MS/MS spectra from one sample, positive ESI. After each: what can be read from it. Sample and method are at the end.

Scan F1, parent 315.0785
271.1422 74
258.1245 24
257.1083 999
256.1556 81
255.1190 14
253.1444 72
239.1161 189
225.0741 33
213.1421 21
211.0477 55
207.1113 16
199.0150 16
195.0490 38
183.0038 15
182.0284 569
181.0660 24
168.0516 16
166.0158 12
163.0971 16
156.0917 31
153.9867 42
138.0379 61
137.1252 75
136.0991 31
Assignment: Tentative composition C10H16N2NaO8+. A better scan would help confirm this. Much of the strong signal is not assigned to this ion. Eluted at 2.2 min.

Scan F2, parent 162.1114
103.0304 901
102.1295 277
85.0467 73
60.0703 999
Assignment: Tentative composition C7H16NO3+. A better scan would help confirm this. Much of the strong signal is not assigned to this ion. Eluted at 2.1 min.

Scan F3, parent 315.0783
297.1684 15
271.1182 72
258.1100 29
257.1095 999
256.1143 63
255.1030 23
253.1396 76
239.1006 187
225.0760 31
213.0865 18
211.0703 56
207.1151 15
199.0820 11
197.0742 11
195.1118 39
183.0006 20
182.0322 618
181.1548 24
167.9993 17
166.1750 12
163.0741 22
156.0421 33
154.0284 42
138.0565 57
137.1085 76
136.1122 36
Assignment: Tentative composition C10H16N2NaO8+. A better scan would help confirm this. Much of the strong signal is not assigned to this ion. Eluted at 2.1 min.

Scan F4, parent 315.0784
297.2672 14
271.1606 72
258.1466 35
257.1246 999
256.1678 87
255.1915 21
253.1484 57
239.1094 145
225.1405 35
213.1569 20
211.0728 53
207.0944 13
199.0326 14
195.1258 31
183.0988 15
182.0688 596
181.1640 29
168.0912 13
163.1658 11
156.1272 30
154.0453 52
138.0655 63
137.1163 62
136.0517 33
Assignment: Tentative composition C10H16N2NaO8+. A better scan would help confirm this. Much of the strong signal is not assigned to this ion. Eluted at 2.1 min.

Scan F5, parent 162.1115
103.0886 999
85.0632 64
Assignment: Tentative composition C7H16NO3+. A better scan would help confirm this. Much of the strong signal is not assigned to this ion. Eluted at 2.1 min.

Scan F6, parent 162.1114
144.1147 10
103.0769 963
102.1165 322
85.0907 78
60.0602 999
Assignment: Tentative composition C7H16NO3+. A better scan would help confirm this. Much of the strong signal is not assigned to this ion. Eluted at 2.1 min.

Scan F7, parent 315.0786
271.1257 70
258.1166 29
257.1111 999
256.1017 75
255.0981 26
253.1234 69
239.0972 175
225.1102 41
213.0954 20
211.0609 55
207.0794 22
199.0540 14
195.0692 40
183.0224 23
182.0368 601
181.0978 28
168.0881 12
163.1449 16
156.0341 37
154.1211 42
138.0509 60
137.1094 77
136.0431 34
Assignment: Tentative composition C10H16N2NaO8+. A better scan would help confirm this. Much of the strong signal is not assigned to this ion. Eluted at 2.1 min.

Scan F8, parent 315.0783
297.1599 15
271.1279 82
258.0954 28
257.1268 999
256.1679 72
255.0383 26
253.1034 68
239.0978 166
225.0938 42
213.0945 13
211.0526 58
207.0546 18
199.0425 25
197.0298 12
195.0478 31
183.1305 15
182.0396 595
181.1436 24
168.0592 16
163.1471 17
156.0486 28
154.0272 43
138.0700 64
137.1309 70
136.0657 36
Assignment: Tentative composition C10H16N2NaO8+. A better scan would help confirm this. Much of the strong signal is not assigned to this ion. Eluted at 2.1 min.

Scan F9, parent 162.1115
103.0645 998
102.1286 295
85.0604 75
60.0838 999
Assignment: Tentative composition C7H16NO3+. A better scan would help confirm this. Much of the strong signal is not assigned to this ion. Eluted at 2.1 min.

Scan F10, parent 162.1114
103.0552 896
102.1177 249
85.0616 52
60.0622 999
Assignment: Tentative composition C7H16NO3+. A better scan would help confirm this. Much of the strong signal is not assigned to this ion. Eluted at 2.1 min.

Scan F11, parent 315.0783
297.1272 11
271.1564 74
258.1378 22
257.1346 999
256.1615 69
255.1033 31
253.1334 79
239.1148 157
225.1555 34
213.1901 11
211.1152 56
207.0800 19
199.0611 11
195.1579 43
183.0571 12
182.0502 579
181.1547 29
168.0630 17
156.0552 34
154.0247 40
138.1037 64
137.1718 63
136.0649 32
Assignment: Composition C10H16N2NaO8+; not identified further. A better scan would help confirm this. Much of the strong signal is not assigned to this ion. Eluted at 2.1 min.

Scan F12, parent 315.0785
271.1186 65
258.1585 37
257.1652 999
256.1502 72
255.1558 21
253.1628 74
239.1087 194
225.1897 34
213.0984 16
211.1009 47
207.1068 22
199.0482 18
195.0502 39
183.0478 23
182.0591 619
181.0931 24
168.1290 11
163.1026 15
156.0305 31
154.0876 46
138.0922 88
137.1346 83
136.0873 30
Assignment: Tentative composition C10H16N2NaO8+. A better scan would help confirm this. Much of the strong signal is not assigned to this ion. Eluted at 2.1 min.

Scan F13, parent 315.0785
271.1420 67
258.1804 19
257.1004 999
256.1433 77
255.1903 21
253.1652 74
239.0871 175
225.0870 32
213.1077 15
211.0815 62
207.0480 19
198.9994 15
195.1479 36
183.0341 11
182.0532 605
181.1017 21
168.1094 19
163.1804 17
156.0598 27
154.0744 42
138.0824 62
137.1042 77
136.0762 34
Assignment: Tentative composition C10H16N2NaO8+. A better scan would help confirm this. Much of the strong signal is not assigned to this ion. Eluted at 2.2 min.

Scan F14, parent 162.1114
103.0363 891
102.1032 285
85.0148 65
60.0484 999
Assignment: Tentative composition C7H16NO3+. A better scan would help confirm this. Much of the strong signal is not assigned to this ion. Eluted at 2.2 min.

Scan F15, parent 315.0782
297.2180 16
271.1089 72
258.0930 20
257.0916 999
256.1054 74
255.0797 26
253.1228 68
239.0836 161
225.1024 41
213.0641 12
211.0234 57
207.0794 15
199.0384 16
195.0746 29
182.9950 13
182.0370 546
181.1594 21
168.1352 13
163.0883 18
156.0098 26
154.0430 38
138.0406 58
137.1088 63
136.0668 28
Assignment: Tentative composition C10H16N2NaO8+. A better scan would help confirm this. Much of the strong signal is not assigned to this ion. Eluted at 2.1 min.

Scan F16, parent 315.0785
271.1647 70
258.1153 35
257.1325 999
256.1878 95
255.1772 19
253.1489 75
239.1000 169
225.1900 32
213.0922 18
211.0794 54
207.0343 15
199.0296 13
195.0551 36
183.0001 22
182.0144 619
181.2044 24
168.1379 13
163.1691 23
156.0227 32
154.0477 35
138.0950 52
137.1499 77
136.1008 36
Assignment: Tentative composition C10H16N2NaO8+. A better scan would help confirm this. Much of the strong signal is not assigned to this ion. Eluted at 2.2 min.

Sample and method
Mass spectrometer: LTQ Orbitrap Velos (Thermo Scientific)
Sample metadata: run type: pooled QC
Study: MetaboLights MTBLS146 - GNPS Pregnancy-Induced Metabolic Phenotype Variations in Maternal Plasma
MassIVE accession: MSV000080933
